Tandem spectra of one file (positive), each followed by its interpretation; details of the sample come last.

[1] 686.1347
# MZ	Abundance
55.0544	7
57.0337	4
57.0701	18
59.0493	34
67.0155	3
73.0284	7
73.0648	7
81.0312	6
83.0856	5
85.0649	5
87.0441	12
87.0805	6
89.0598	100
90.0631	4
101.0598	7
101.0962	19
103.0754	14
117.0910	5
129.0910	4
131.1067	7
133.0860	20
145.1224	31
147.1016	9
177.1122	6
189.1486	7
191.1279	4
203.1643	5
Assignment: Low-mass fragments fit 147.1016 C7H15O3+, 145.1224 C8H17O2+, 133.0860 C6H13O3+, 131.1067 C7H15O2+, 103.0754 C5H11O2+, 101.0962 C6H13O+, 101.0598 C5H9O2+, 89.0598 C4H9O2+, 87.0805 C5H11O+, 87.0441 C4H7O2+, 73.0648 C4H9O+, 73.0284 C3H5O2+, 59.0493 C3H7O+, 57.0701 C4H9+, 55.0544 C4H7+. Possible markers: 133.0860 (polyethylene glycol unit), 89.0598 (polyethylene glycol unit). Candidate ion formulas, none certain: C31H28NO17+ (97% of fragment height). RT = 20.2 min

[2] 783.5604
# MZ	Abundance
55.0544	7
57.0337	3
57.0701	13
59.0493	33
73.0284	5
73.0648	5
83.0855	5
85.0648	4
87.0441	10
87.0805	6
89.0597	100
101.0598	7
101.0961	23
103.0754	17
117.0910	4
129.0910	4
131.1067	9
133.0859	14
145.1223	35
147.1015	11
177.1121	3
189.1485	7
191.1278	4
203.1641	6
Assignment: Low-mass fragments fit 101.0961 C6H13O+, 101.0598 C5H9O2+, 89.0597 C4H9O2+, 87.0805 C5H11O+, 87.0441 C4H7O2+, 73.0648 C4H9O+, 59.0493 C3H7O+, 57.0701 C4H9+, 55.0544 C4H7+. Possible markers: 89.0597 (polyethylene glycol unit). RT = 20.2 min

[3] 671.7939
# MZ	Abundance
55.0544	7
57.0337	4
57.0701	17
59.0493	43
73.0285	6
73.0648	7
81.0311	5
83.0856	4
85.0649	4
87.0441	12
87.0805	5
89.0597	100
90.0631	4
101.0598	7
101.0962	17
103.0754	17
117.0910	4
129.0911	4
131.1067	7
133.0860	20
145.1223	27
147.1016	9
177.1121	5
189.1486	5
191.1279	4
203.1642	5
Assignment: Low-mass fragments fit 103.0754 C5H11O2+, 101.0962 C6H13O+, 101.0598 C5H9O2+, 89.0597 C4H9O2+, 87.0805 C5H11O+, 87.0441 C4H7O2+, 73.0648 C4H9O+, 73.0285 C3H5O2+, 59.0493 C3H7O+, 57.0701 C4H9+, 55.0544 C4H7+. Possible markers: 89.0597 (polyethylene glycol unit). RT = 20.3 min

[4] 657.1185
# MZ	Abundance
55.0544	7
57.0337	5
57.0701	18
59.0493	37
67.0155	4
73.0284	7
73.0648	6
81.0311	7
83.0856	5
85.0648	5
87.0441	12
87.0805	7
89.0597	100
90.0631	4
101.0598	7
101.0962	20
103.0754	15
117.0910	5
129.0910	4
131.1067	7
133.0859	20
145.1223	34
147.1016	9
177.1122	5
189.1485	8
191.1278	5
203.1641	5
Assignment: Low-mass fragments fit 131.1067 C7H15O2+, 103.0754 C5H11O2+, 101.0962 C6H13O+, 101.0598 C5H9O2+, 89.0597 C4H9O2+, 87.0805 C5H11O+, 87.0441 C4H7O2+, 83.0856 C6H11+, 73.0648 C4H9O+, 73.0284 C3H5O2+, 59.0493 C3H7O+, 57.0701 C4H9+, 55.0544 C4H7+. Possible markers: 89.0597 (polyethylene glycol unit). Candidate ion formulas, none certain: C32H26NaO14+ (100% of fragment height). RT = 20.2 min

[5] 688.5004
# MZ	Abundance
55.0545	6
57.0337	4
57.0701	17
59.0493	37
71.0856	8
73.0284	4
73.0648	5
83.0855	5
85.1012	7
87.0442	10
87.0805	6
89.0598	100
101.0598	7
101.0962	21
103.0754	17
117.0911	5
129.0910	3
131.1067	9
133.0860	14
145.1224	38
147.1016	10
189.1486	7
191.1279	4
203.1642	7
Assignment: Candidate ion formulas, none certain: C37H70NO10+ (100% of fragment height). The first would be C37H66O10 as [M+NH4]+. Assuming C37H70NO10+: assigned ions: 203.1642 C11H23O3+, 189.1486 C10H21O3+, 147.1016 C7H15O3+, 145.1224 C8H17O2+, 131.1067 C7H15O2+, 117.0911 C6H13O2+, 103.0754 C5H11O2+, 101.0962 C6H13O+, 101.0598 C5H9O2+, 87.0805 C5H11O+, 87.0442 C4H7O2+, 85.1012 C6H13+, 83.0855 C6H11+, 73.0648 C4H9O+, 71.0856 C5H11+, 59.0493 C3H7O+, 57.0701 C4H9+, 55.0545 C4H7+. RT = 20.2 min

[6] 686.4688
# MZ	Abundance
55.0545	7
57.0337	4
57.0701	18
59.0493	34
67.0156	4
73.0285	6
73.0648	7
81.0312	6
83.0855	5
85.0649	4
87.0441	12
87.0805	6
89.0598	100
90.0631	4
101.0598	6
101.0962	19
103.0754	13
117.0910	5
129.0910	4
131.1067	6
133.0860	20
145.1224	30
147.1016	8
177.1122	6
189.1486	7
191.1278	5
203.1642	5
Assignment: Low-mass fragments fit 145.1224 C8H17O2+, 133.0860 C6H13O3+, 131.1067 C7H15O2+, 103.0754 C5H11O2+, 101.0962 C6H13O+, 101.0598 C5H9O2+, 89.0598 C4H9O2+, 87.0805 C5H11O+, 87.0441 C4H7O2+, 73.0648 C4H9O+, 73.0285 C3H5O2+, 59.0493 C3H7O+, 57.0701 C4H9+, 55.0545 C4H7+. Possible markers: 133.0860 (polyethylene glycol unit), 89.0598 (polyethylene glycol unit). Candidate ion formulas, none certain: C33H68NO13+ (97% of fragment height). RT = 20.2 min

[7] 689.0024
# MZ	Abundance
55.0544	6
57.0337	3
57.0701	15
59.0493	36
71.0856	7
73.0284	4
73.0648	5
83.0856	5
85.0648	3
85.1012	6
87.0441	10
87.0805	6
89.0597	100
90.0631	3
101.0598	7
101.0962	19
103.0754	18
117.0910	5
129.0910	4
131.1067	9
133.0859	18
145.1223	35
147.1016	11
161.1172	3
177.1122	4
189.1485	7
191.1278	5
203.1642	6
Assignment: Low-mass fragments fit 131.1067 C7H15O2+, 103.0754 C5H11O2+, 101.0962 C6H13O+, 101.0598 C5H9O2+, 89.0597 C4H9O2+, 87.0805 C5H11O+, 87.0441 C4H7O2+, 85.1012 C6H13+, 71.0856 C5H11+, 59.0493 C3H7O+, 57.0701 C4H9+, 55.0544 C4H7+. Possible markers: 89.0597 (polyethylene glycol unit). RT = 20.2 min

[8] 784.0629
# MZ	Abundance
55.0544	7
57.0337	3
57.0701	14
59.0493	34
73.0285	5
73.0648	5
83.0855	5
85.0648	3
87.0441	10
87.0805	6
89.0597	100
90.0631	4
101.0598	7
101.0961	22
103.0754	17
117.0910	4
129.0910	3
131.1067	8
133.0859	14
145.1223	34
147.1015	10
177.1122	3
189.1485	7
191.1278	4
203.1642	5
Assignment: Low-mass fragments fit 103.0754 C5H11O2+, 101.0961 C6H13O+, 101.0598 C5H9O2+, 89.0597 C4H9O2+, 87.0805 C5H11O+, 87.0441 C4H7O2+, 59.0493 C3H7O+, 57.0701 C4H9+, 55.0544 C4H7+. Possible markers: 89.0597 (polyethylene glycol unit). RT = 20.2 min

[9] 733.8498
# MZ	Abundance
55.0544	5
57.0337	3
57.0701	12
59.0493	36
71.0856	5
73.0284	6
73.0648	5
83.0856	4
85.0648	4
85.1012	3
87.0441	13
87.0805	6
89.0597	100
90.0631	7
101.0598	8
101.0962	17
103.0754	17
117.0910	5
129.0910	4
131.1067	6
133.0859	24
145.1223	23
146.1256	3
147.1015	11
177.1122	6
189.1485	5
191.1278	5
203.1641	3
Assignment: Low-mass fragments fit 103.0754 C5H11O2+, 101.0962 C6H13O+, 101.0598 C5H9O2+, 89.0597 C4H9O2+, 87.0805 C5H11O+, 87.0441 C4H7O2+, 73.0648 C4H9O+, 73.0284 C3H5O2+, 71.0856 C5H11+, 59.0493 C3H7O+, 57.0701 C4H9+. Possible markers: 89.0597 (polyethylene glycol unit). RT = 20.2 min

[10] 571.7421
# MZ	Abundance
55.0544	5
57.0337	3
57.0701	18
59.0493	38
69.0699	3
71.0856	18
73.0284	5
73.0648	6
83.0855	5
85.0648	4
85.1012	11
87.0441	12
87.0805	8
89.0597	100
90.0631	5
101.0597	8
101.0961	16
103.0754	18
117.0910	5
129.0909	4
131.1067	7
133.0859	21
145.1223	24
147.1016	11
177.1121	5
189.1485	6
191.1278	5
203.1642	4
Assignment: Low-mass fragments fit 131.1067 C7H15O2+, 101.0961 C6H13O+, 101.0597 C5H9O2+, 89.0597 C4H9O2+, 87.0805 C5H11O+, 87.0441 C4H7O2+, 85.1012 C6H13+, 73.0648 C4H9O+, 71.0856 C5H11+, 59.0493 C3H7O+, 57.0701 C4H9+, 55.0544 C4H7+. Possible markers: 89.0597 (polyethylene glycol unit). RT = 20.3 min

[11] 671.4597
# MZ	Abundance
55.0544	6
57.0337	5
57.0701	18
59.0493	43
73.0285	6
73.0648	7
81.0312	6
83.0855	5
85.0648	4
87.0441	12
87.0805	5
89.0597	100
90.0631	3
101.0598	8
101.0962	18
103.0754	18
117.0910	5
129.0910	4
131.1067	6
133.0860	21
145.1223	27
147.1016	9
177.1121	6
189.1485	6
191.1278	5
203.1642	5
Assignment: Low-mass fragments fit 103.0754 C5H11O2+, 101.0962 C6H13O+, 101.0598 C5H9O2+, 89.0597 C4H9O2+, 87.0805 C5H11O+, 87.0441 C4H7O2+, 83.0855 C6H11+, 73.0648 C4H9O+, 73.0285 C3H5O2+, 59.0493 C3H7O+, 57.0701 C4H9+, 55.0544 C4H7+. Possible markers: 89.0597 (polyethylene glycol unit). Candidate ion formulas, none certain: C34H63N4O9+ (97% of fragment height); C32H68N2O10P+ (97% of fragment height). RT = 20.3 min

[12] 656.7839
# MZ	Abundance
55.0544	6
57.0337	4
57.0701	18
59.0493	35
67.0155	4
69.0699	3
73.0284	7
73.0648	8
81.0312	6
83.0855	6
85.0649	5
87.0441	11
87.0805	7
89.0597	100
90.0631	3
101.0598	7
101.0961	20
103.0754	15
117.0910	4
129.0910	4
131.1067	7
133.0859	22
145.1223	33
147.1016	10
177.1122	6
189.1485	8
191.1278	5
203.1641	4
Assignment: Low-mass fragments fit 101.0961 C6H13O+, 101.0598 C5H9O2+, 89.0597 C4H9O2+, 87.0805 C5H11O+, 87.0441 C4H7O2+, 83.0855 C6H11+, 73.0648 C4H9O+, 73.0284 C3H5O2+, 59.0493 C3H7O+, 57.0701 C4H9+, 55.0544 C4H7+. Possible markers: 89.0597 (polyethylene glycol unit). RT = 20.2 min

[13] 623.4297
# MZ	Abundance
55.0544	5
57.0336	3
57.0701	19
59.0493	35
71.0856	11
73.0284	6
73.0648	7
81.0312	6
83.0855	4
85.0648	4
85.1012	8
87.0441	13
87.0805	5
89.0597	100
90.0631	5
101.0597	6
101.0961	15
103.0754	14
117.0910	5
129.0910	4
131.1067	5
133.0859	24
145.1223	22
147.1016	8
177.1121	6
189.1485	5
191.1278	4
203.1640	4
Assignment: Low-mass fragments fit 103.0754 C5H11O2+, 101.0597 C5H9O2+, 89.0597 C4H9O2+, 87.0805 C5H11O+, 87.0441 C4H7O2+, 85.1012 C6H13+, 73.0648 C4H9O+, 73.0284 C3H5O2+, 71.0856 C5H11+, 59.0493 C3H7O+, 57.0701 C4H9+, 55.0544 C4H7+. Possible markers: 89.0597 (polyethylene glycol unit). RT = 20.2 min

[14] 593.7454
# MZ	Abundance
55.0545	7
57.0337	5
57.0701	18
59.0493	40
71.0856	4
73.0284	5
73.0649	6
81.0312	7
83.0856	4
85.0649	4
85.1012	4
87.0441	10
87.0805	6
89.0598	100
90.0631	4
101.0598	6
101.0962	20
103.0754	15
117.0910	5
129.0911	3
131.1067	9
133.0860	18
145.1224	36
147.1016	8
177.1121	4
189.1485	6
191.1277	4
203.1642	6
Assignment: Low-mass fragments fit 145.1224 C8H17O2+, 117.0910 C6H13O2+, 103.0754 C5H11O2+, 101.0962 C6H13O+, 101.0598 C5H9O2+, 89.0598 C4H9O2+, 87.0805 C5H11O+, 87.0441 C4H7O2+, 73.0649 C4H9O+, 59.0493 C3H7O+, 57.0701 C4H9+, 55.0545 C4H7+. Possible markers: 89.0598 (polyethylene glycol unit). RT = 20.2 min

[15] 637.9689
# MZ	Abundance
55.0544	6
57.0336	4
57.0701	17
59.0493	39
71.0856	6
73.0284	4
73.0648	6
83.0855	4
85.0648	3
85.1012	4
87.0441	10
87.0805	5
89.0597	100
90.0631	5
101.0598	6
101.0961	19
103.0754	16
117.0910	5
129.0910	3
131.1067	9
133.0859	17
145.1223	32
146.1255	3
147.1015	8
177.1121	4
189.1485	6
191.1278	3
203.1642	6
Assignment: Low-mass fragments fit 103.0754 C5H11O2+, 101.0961 C6H13O+, 101.0598 C5H9O2+, 89.0597 C4H9O2+, 87.0805 C5H11O+, 87.0441 C4H7O2+, 73.0648 C4H9O+, 71.0856 C5H11+, 59.0493 C3H7O+, 57.0701 C4H9+, 55.0544 C4H7+. Possible markers: 89.0597 (polyethylene glycol unit). RT = 20.2 min

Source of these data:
Acquired on: Q Exactive HF
Setting: river, Luxembourg monitoring
Material: river surface water
Extract: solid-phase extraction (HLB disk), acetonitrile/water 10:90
Method: LC-HRMS Q Exactive HF, positive mode
Title: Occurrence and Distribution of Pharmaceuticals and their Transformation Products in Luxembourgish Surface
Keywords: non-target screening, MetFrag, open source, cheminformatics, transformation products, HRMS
